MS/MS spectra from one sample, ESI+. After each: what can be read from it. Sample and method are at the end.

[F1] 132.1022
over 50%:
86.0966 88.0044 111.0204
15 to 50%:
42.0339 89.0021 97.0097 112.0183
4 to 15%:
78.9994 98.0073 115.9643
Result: C6H14NO2+; most likely C6H13NO2 as [M+H]+. No structure assigned. Much of the strong signal is not assigned to this ion. The spectrum may be mixed. Retention 5.4 min. Energy setting: 30.

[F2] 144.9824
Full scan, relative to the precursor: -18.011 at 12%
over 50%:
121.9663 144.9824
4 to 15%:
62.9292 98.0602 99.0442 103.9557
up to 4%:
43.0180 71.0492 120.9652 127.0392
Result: Reads as inorganic or metal-containing ion. Confidence 0.80. Retention 5.3 min. Energy setting: 30.

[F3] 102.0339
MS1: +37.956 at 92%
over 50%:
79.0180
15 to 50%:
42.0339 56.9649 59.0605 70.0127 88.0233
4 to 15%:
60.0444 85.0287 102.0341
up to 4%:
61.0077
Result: Not annotated. Retention 5.3 min. Energy setting: 30.

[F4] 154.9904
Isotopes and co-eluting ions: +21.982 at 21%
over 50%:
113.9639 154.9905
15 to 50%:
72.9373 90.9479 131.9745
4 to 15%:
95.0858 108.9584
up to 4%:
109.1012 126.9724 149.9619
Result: Reads as inorganic or metal-containing ion. Confidence 0.80. Retention 5.4 min. Energy setting: 30.

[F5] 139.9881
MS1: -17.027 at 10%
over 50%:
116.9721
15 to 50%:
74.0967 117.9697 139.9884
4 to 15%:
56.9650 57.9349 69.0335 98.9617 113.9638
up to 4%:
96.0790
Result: Reads as inorganic or metal-containing ion. Confidence 0.80. Retention 5.4 min. Energy setting: 30.

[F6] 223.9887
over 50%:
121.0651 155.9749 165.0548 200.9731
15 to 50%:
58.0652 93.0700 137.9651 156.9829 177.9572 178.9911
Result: No confident match or formula. Retention 5.4 min. Energy setting: 30.

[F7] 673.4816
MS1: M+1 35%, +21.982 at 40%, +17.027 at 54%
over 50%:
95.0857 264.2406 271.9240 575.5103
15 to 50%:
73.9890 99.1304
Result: Likely the lipid PA 34:2 (C37H69O8P, [M+H]+). Much of the strong signal is not assigned to this ion. Retention 5.4 min. Energy setting: 30.

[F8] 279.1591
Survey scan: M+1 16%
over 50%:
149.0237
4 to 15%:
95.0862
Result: C16H23O4+; most likely C16H22O4 as [M+H]+. No structure assigned. Class: Benzene and substituted derivatives. A better scan would help confirm this. Confidence 0.73. Retention 5.3 min. Energy setting: 30.
Peaks: 95.0862: C7H11+; 149.0237: C8H5O3+
Candidates for C16H22O4 [M+H]+, with the chance of each: Diisobutyl phthalate, CC(C)COC(=O)c1ccccc1C(=O)OCC(C)C (0.28); Dibutyl phthalate, CCCCOC(=O)c1ccccc1C(=O)OCCCC (0.04); Octyl hydrogen phthalate, CCCCCCCCOC(=O)c1ccccc1C(=O)O (0.04); none of these (0.64)

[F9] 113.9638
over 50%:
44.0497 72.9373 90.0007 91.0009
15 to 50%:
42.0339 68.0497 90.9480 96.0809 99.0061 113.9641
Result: No annotation. Retention 5.4 min. Energy setting: 30.

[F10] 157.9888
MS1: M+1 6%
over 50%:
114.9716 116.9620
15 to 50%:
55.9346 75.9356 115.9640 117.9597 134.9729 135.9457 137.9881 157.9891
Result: Reads as inorganic or metal-containing ion. Confidence 0.80. Retention 5.4 min. Energy setting: 30.

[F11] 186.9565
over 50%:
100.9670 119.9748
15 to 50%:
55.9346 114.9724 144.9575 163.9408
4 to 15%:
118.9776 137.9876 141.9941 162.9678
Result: Reads as inorganic or metal-containing ion. Confidence 0.80. Retention 5.4 min. Energy setting: 30.

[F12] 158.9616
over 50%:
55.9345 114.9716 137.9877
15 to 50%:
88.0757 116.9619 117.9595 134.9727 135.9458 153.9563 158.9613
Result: Reads as inorganic or metal-containing ion. Confidence 0.80. Retention 5.4 min. Energy setting: 30.

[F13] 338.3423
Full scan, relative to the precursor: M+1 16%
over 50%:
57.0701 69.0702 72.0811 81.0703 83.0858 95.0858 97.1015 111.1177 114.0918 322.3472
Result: Likely the lipid FA 22:1 amide (C22H43NO, [M+H]+). Confidence 0.72. Retention 5.4 min. Energy setting: 30.
Peaks: 57.0701: C4H9+; 69.0702: C5H9+; 72.0811: C4H10N+; 81.0703: C6H9+; 83.0858: C6H11+; 95.0858: C7H11+; 97.1015: C7H13+; 111.1177: C8H15+; 114.0918: C6H12NO+

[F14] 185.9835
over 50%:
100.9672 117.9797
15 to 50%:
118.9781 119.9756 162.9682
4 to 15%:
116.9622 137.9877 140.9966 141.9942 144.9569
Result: Reads as inorganic or metal-containing ion. Confidence 0.80. Retention 5.4 min. Energy setting: 30.

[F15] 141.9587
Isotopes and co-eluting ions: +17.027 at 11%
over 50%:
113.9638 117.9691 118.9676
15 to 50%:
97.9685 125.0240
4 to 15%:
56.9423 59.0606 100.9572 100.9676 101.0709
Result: Reads as inorganic or metal-containing ion. Confidence 0.80. Retention 5.4 min. Energy setting: 30.

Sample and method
Instrument: Thermo Orbitrap Exploris 120
This injection: treatment: psychrophilic isolate inoculated, 6.5 C for 10 days; method: positive ion mode; material: sterilized milk culture; strain: isolate D73; group: psychrophile; chromatography: Reversed phase; ACQUITY UPLC HSS T3 (150 x 2.1mm,1.8um)
Title: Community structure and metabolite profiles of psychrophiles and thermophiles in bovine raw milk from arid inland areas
